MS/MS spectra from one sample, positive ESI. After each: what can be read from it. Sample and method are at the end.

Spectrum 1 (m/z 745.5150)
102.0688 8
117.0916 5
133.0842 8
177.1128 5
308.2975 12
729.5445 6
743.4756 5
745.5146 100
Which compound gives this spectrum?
Tentative composition C40H73O12+. This scan alone may not settle the call. Elutes at 8.3 min.

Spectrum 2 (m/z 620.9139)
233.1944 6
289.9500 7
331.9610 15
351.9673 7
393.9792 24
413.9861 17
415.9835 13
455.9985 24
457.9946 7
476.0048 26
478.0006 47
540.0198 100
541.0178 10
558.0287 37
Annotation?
Likely inorganic or metal-containing ion. This scan alone may not settle the call. Elutes at 8.9 min.

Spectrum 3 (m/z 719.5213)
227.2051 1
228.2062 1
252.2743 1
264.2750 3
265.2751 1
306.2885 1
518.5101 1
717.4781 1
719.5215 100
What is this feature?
Tentative composition C44H72NaO6+. Another ion of the same compound would help confirm this. Elutes at 9.5 min.

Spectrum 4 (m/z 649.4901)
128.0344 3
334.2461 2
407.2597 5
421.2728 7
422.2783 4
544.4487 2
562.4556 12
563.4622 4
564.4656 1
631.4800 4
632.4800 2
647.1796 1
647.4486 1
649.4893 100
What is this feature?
Precursor loses H2O to 631.4800. Low-mass fragments fit 128.0344 C5H6NO3+. No formula scored well. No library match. Elutes at 9.6 min.

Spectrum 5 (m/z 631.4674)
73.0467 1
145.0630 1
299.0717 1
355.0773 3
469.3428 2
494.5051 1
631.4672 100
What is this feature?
Tentative composition C35H64N2NaO6+. Another ion of the same compound would help confirm this. Elutes at 9.6 min.

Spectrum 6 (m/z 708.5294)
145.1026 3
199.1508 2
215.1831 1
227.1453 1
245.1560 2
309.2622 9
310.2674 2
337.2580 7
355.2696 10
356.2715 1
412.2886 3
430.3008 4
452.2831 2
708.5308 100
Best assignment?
No formula scored well. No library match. Elutes at 9.9 min.

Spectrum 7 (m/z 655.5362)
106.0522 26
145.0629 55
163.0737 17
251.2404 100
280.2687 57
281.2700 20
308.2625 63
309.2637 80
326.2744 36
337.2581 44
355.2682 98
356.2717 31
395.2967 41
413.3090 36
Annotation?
Tentative composition C42H71O5+. This scan alone may not settle the call. Much of the strong signal is not assigned to this ion. Elutes at 10.1 min.

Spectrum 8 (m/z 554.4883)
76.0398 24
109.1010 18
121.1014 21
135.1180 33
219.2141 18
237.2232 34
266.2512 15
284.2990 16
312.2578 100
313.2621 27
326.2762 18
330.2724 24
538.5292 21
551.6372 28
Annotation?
Low-mass fragments fit 121.1014 C9H13+, 109.1010 C8H13+, 76.0398 C2H6NO2+. No formula scored well. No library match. Elutes at 10.2 min.

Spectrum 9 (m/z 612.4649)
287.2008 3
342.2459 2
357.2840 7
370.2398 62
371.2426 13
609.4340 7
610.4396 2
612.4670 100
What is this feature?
Tentative composition C37H64NaO5+. What was isolated is the M+1 isotope of that ion. Elutes at 10.4 min.

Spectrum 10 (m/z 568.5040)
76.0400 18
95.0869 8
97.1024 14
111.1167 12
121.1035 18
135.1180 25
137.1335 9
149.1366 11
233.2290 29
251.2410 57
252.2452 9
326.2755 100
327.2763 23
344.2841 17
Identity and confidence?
Low-mass fragments fit 111.1167 C8H15+, 76.0400 C2H6NO2+. No formula scored well. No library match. Elutes at 10.4 min.

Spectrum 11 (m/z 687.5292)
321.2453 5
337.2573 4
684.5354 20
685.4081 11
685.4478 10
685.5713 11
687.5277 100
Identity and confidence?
Tentative composition C44H72NaO4+. Another ion of the same compound would help confirm this. Elutes at 10.5 min.

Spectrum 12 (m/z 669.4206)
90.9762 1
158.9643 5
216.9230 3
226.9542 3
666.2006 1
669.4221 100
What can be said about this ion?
Ion formula C34H62NaO11+; adduct and structure open. Another ion of the same compound would help confirm this. Elutes at 12.0 min.

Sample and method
Sample origin: Homo sapiens
Instrument: maXis
Preparation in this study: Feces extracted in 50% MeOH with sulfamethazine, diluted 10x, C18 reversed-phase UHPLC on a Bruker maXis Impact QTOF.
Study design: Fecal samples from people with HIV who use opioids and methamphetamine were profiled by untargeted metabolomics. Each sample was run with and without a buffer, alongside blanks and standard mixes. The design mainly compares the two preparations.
Extract: 50% methanol
Clinical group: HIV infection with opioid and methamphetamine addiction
Material: feces
Method: C18 RP-UHPLC, Bruker maXis Impact
Treatment: with buffer
Dataset: SEED - HNRC MIBI HIV fecal samples 04042019
